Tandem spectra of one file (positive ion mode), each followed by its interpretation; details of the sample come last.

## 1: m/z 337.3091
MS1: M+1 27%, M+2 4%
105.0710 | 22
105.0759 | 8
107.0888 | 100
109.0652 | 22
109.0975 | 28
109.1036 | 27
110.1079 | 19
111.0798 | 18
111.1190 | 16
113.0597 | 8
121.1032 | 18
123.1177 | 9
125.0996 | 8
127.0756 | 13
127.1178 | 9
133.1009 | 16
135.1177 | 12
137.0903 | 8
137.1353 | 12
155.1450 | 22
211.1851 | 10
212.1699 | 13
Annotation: Ion formula probably C22H41O2+. A better scan would help confirm this. Much of the strong signal is not assigned to this ion. Elutes at 4.2 min. Energy setting: 20.

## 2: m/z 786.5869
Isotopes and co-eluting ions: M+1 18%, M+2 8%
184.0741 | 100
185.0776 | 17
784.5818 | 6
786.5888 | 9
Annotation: Probably PC 36:3, C44H82NO8P, as [M+H]+. The selected precursor is its M+2 isotope peak. Estimated probability 0.78. Elutes at 4.3 min. Energy setting: 20.

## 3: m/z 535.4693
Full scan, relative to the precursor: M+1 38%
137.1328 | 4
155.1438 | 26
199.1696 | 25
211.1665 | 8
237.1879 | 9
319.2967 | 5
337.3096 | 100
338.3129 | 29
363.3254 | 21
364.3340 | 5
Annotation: Candidate ion formulas, none certain: C32H64NaO4+, score 0.08. Elutes at 4.2 min. Energy setting: 20.

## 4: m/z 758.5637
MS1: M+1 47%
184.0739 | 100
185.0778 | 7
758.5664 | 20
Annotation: C42H81NO8P+; most likely C42H80NO8P as [M+H]+. No structure assigned. Likely class: Glycerophospholipids. A better scan would help confirm this. Estimated probability 0.87. Elutes at 4.2 min. Energy setting: 20.

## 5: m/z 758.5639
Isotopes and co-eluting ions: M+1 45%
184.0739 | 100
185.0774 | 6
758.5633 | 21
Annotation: C42H81NO8P+; most likely C42H80NO8P as [M+H]+. No structure assigned. Likely class: Glycerophospholipids. A better scan would help confirm this. Estimated probability 0.87. Elutes at 4.2 min. Energy setting: 20.

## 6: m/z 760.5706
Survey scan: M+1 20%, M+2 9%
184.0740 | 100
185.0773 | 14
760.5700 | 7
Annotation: Probably PC 34:2, C42H80NO8P, as [M+H]+. The selected precursor is its M+2 isotope peak. Estimated probability 0.86. Elutes at 4.2 min. Energy setting: 20.

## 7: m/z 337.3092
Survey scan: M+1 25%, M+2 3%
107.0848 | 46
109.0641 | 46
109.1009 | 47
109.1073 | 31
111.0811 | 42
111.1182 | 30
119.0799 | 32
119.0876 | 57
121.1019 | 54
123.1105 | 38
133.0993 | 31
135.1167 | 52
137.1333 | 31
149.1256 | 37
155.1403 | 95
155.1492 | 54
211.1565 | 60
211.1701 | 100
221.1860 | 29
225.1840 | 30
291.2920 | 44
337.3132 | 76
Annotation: Ion formula probably C22H41O2+. Much of the strong signal is not assigned to this ion. Elutes at 4.2 min. Energy setting: 20.

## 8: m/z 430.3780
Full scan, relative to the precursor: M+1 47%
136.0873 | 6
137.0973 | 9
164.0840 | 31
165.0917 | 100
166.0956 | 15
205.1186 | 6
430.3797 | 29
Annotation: Ion formula probably C29H49O2+. The selected precursor is its M+1 isotope peak. Estimated probability 0.84. Elutes at 4.4 min. Energy setting: 20.

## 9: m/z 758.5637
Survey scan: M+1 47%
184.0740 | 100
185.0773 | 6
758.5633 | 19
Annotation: C42H81NO8P+; most likely C42H80NO8P as [M+H]+. No structure assigned. Likely class: Glycerophospholipids. A better scan would help confirm this. Estimated probability 0.86. Elutes at 4.2 min. Energy setting: 20.

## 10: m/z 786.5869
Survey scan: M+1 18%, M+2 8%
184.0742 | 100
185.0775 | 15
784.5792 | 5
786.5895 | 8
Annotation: Probably PC 36:3, C44H82NO8P, as [M+H]+. The selected precursor is its M+2 isotope peak. Estimated probability 0.75. Elutes at 4.3 min. Energy setting: 20.

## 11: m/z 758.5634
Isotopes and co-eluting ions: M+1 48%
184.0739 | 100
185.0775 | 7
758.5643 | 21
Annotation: C42H81NO8P+; most likely C42H80NO8P as [M+H]+. No structure assigned. Likely class: Glycerophospholipids. A better scan would help confirm this. Estimated probability 0.86. Elutes at 4.3 min. Energy setting: 20.

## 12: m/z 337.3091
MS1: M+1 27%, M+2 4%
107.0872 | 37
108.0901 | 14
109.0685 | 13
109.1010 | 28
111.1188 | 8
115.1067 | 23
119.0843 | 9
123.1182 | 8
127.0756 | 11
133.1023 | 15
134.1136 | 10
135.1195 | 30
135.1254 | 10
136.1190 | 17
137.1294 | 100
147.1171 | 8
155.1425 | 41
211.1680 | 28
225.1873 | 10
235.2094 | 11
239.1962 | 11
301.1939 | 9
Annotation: Small ions: 123.1182 C9H15+, 107.0872 C8H11+. Elutes at 4.2 min. Energy setting: 20.

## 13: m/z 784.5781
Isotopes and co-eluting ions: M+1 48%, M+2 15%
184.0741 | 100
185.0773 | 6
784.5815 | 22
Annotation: C44H83NO8P+; most likely C44H82NO8P as [M+H]+. No structure assigned. Estimated probability 0.81. Elutes at 4.3 min. Energy setting: 20.

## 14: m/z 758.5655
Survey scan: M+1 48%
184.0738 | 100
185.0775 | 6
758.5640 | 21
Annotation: Tentatively the lipid PC 34:2 (C42H80NO8P, [M+H]+). Estimated probability 0.54. Elutes at 4.3 min. Energy setting: 20.

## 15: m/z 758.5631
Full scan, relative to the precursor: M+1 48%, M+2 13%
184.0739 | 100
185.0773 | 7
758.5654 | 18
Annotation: C42H81NO8P+; most likely C42H80NO8P as [M+H]+. No structure assigned. Likely class: Glycerophospholipids. A better scan would help confirm this. Estimated probability 0.85. Elutes at 4.3 min. Energy setting: 20.

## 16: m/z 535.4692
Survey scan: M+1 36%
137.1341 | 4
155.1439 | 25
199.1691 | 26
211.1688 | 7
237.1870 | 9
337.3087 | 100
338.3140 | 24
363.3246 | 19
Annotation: Candidate ion formulas, none certain: C34H63O4+, score 0.84. If right, neutral C34H62O4, [M+H]+. Under C34H63O4+: main product ions: 363.3246 C24H43O2+, 337.3087 C22H41O2+, 237.1870 C15H25O2+, 211.1688 C13H23O2+, 199.1691 C12H23O2+, 155.1439 C10H19O+, 137.1341 C10H17+. Elutes at 4.2 min. Energy setting: 20.

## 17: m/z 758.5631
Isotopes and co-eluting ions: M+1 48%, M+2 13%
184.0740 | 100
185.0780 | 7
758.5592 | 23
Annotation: C42H81NO8P+; most likely C42H80NO8P as [M+H]+. No structure assigned. Likely class: Glycerophospholipids. A better scan would help confirm this. Estimated probability 0.87. Elutes at 4.3 min. Energy setting: 20.

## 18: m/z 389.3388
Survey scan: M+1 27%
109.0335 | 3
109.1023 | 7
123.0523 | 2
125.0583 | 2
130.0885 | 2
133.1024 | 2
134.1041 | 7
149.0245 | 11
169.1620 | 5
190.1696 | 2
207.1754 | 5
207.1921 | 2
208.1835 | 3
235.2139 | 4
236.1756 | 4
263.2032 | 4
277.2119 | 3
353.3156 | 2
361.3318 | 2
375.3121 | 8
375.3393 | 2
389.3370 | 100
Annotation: Mass differences fit 2 H2O to 353.3156. Small ions: 109.1023 C8H13+. Elutes at 4.3 min. Energy setting: 20.

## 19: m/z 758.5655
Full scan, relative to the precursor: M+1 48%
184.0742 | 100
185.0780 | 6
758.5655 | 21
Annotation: Tentatively the lipid PC 34:2 (C42H80NO8P, [M+H]+). Estimated probability 0.54. Elutes at 4.3 min. Energy setting: 20.

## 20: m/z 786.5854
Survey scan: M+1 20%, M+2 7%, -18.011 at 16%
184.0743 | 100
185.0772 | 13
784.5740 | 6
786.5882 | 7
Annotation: Probably PC 36:3, C44H82NO8P, as [M+H]+. The selected precursor is its M+2 isotope peak. Estimated probability 0.74. Elutes at 4.3 min. Energy setting: 20.

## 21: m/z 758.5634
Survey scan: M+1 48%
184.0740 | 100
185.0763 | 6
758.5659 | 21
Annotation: C42H81NO8P+; most likely C42H80NO8P as [M+H]+. No structure assigned. Likely class: Glycerophospholipids. A better scan would help confirm this. Estimated probability 0.87. Elutes at 4.3 min. Energy setting: 20.

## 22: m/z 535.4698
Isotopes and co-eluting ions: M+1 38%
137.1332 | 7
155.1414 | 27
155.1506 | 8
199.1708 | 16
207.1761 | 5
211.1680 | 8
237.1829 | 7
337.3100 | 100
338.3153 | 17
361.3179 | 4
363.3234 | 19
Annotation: Candidate ion formulas, none certain: C34H63O4+, score 0.78. If right, neutral C34H62O4, [M+H]+. Under C34H63O4+: main product ions: 363.3234 C24H43O2+, 337.3100 C22H41O2+, 237.1829 C15H25O2+, 211.1680 C13H23O2+, 207.1761 C14H23O+, 199.1708 C12H23O2+, 155.1414 C10H19O+, 137.1332 C10H17+. Elutes at 4.3 min. Energy setting: 20.

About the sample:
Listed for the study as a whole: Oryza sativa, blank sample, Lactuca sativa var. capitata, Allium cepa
Mass spectrometer: Waters Xevo G2 Q-Tof
Sample metadata: tissue: shoot system; organism: Houttuynia cordata
Title: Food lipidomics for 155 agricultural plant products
